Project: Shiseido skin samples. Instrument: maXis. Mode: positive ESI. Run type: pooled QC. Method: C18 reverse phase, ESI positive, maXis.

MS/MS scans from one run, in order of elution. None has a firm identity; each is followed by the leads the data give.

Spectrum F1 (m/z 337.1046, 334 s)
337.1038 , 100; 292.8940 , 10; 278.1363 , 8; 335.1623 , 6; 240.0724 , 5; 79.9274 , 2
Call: Best ion formula, uncertain: C18H18NaO5+. Another ion of the same compound would help confirm this.

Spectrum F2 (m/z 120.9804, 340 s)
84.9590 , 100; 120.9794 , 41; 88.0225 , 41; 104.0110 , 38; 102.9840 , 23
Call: Likely calcium adduct ion: CaCH5O4+. A better scan would help confirm this. Confidence 0.80.

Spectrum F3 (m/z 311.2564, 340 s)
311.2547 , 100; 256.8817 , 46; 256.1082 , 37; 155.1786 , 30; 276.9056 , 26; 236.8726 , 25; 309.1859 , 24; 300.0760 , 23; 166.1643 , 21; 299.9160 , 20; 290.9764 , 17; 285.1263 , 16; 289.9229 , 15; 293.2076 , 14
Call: By mass alone: 155.1786 C11H23+.

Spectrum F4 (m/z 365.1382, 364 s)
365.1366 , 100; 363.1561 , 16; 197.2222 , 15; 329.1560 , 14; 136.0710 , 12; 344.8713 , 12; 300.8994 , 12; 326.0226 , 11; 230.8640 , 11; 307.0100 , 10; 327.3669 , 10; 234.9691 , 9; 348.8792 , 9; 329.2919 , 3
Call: Best ion formula, uncertain: C20H22NaO5+. Another ion of the same compound would help confirm this.

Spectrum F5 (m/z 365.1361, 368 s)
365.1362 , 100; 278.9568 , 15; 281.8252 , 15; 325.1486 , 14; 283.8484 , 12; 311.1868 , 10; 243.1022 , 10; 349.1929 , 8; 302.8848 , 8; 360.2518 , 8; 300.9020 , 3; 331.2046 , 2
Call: Best ion formula, uncertain: C20H22NaO5+. Another ion of the same compound would help confirm this.

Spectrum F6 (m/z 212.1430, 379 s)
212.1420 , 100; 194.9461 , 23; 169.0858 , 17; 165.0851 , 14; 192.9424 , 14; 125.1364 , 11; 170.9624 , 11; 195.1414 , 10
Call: Best ion formula, uncertain: C15H18N+. A better scan would help confirm this.

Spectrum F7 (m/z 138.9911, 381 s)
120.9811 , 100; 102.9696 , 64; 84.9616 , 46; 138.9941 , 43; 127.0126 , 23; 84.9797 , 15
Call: Likely calcium adduct ion: CaCH7O5+. Confidence 0.79.

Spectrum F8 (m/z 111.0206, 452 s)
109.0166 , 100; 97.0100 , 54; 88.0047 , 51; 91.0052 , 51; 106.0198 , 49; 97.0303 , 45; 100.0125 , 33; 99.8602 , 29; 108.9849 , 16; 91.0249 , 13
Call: Best ion formula, uncertain: C2H8O3P+. Some main peaks are unassigned, so the spectrum may be mixed.

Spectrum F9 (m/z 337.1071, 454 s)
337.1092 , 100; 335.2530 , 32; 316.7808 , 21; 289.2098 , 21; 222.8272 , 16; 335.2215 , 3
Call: Best ion formula, uncertain: C20H17O5+.

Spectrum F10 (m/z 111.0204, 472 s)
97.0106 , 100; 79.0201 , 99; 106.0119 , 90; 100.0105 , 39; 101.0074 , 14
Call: Best ion formula, uncertain: C2H8O3P+. Some main peaks are unassigned, so the spectrum may be mixed.

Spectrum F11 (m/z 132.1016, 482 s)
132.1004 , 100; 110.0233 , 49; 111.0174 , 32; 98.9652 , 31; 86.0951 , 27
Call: C6H14NO2+; most likely C6H13NO2 as [M+H]+. No structure assigned.

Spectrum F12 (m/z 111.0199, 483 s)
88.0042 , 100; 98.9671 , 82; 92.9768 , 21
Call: Best ion formula, uncertain: C2H8O3P+. A better scan would help confirm this.

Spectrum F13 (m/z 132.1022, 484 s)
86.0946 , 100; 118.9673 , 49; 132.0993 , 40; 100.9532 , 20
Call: Composition C6H14NO2+; not identified further.

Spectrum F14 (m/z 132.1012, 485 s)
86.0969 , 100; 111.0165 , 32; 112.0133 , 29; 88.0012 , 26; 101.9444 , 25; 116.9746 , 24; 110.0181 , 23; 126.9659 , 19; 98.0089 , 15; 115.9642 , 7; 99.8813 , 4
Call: C6H14NO2+; most likely C6H13NO2 as [M+H]+. No structure assigned. Some main peaks are unassigned, so the spectrum may be mixed.

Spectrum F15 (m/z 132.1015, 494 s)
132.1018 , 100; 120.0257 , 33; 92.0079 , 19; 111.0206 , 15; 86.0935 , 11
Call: Best ion formula, uncertain: C6H14NO2+.

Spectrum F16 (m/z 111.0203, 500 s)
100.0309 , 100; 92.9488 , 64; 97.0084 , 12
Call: Best ion formula, uncertain: C2H8O3P+.

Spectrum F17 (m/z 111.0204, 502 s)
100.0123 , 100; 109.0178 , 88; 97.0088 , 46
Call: Best ion formula, uncertain: C2H8O3P+. Some main peaks are unassigned, so the spectrum may be mixed.

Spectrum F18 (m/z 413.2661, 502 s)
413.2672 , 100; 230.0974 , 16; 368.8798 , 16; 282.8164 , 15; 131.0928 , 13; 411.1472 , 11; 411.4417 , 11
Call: Best ion formula, uncertain: C24H38NaO4+. A better scan would help confirm this.

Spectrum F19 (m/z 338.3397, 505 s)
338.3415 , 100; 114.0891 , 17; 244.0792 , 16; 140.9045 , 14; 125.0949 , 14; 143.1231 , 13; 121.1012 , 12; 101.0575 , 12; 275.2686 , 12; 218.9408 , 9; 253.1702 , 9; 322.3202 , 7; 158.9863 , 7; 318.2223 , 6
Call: Composition C22H44NO+; not identified further. A better scan would help confirm this.

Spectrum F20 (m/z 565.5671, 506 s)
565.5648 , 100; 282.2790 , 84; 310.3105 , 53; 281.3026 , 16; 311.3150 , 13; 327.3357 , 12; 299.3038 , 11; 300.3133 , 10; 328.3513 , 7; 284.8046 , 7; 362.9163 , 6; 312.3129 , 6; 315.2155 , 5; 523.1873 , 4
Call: Likely N-[2-(hexadecanoylamino)ethyl]octadecanamide, CCCCCCCCCCCCCCCCCC(=O)NCCNC(=O)CCCCCCCCCCCCCCC or a close isomer (C36H72N2O2, [M+H]+). Confidence 0.75.
Possible structures for C36H72N2O2 [M+H]+ (probability): N-[2-(hexadecanoylamino)ethyl]octadecanamide, CCCCCCCCCCCCCCCCCC(=O)NCCNC(=O)CCCCCCCCCCCCCCC 0.75 | something else 0.25

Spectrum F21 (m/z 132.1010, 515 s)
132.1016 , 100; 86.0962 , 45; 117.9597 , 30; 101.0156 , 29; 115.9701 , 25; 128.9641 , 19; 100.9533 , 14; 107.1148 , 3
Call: C6H14NO2+; most likely C6H13NO2 as [M+H]+. No structure assigned.

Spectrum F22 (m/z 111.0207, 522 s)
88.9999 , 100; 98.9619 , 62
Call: Best ion formula, uncertain: C2H8O3P+. A better scan would help confirm this.

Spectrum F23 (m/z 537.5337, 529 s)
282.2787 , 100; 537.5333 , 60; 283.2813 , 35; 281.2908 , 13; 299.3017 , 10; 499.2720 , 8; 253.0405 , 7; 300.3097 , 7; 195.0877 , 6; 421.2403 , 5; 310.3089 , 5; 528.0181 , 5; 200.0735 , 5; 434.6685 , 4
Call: [M+H]+ of C34H68N2O2; a weak lead is N-[2-(hexadecanoylamino)ethyl]hexadecanamide, CCCCCCCCCCCCCCCC(=O)NCCNC(=O)CCCCCCCCCCCCCCC or something close to it. A better scan would help confirm this. Confidence 0.56.
Possible structures for C34H68N2O2 [M+H]+ (probability): N-[2-(hexadecanoylamino)ethyl]hexadecanamide, CCCCCCCCCCCCCCCC(=O)NCCNC(=O)CCCCCCCCCCCCCCC 0.56 | 2-hexyl-N-[2-(2-hexyldecanoylamino)ethyl]decanamide, CCCCCCCCC(CCCCCC)C(=O)NCCNC(=O)C(CCCCCC)CCCCCCCC 0.03 | something else 0.41

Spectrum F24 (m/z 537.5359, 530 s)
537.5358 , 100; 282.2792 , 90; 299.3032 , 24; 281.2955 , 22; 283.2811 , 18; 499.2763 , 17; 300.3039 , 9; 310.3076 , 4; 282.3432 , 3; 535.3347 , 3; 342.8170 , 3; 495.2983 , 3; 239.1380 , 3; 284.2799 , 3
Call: [M+H]+ of C34H68N2O2; a weak lead is N-[2-(hexadecanoylamino)ethyl]hexadecanamide, CCCCCCCCCCCCCCCC(=O)NCCNC(=O)CCCCCCCCCCCCCCC or something close to it. Confidence 0.65.
Possible structures for C34H68N2O2 [M+H]+ (probability): N-[2-(hexadecanoylamino)ethyl]hexadecanamide, CCCCCCCCCCCCCCCC(=O)NCCNC(=O)CCCCCCCCCCCCCCC 0.65 | something else 0.35

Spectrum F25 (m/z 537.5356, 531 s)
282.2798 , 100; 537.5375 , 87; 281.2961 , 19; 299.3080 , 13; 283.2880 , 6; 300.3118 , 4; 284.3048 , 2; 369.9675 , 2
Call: [M+H]+ of C34H68N2O2; a weak lead is N-[2-(hexadecanoylamino)ethyl]hexadecanamide, CCCCCCCCCCCCCCCC(=O)NCCNC(=O)CCCCCCCCCCCCCCC or something close to it. Class: Fatty Acyls. Confidence 0.68.
Possible structures for C34H68N2O2 [M+H]+ (probability): N-[2-(hexadecanoylamino)ethyl]hexadecanamide, CCCCCCCCCCCCCCCC(=O)NCCNC(=O)CCCCCCCCCCCCCCC 0.68 | something else 0.32

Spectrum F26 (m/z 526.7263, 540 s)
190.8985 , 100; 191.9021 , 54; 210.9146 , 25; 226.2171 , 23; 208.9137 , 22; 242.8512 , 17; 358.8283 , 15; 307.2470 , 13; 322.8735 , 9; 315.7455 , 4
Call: Likely inorganic or metal-containing ion. A better scan would help confirm this. Confidence 0.74.

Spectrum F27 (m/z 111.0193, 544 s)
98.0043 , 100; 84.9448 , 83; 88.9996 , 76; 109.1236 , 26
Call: Best ion formula, uncertain: C2H8O3P+. A better scan would help confirm this.

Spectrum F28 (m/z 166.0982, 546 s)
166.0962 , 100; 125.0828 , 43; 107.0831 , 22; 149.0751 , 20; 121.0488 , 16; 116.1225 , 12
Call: Best ion formula, uncertain: C8H12N3O+. A better scan would help confirm this.

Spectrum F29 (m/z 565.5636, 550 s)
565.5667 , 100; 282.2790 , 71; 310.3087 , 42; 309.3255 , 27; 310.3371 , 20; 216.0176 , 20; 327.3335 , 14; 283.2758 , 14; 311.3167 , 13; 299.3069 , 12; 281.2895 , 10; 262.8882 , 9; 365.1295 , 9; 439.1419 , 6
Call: Likely N-[2-(hexadecanoylamino)ethyl]octadecanamide, CCCCCCCCCCCCCCCCCC(=O)NCCNC(=O)CCCCCCCCCCCCCCC or a close isomer (C36H72N2O2, [M+H]+). Confidence 0.71.
Possible structures for C36H72N2O2 [M+H]+ (probability): N-[2-(hexadecanoylamino)ethyl]octadecanamide, CCCCCCCCCCCCCCCCCC(=O)NCCNC(=O)CCCCCCCCCCCCCCC 0.71 | something else 0.29
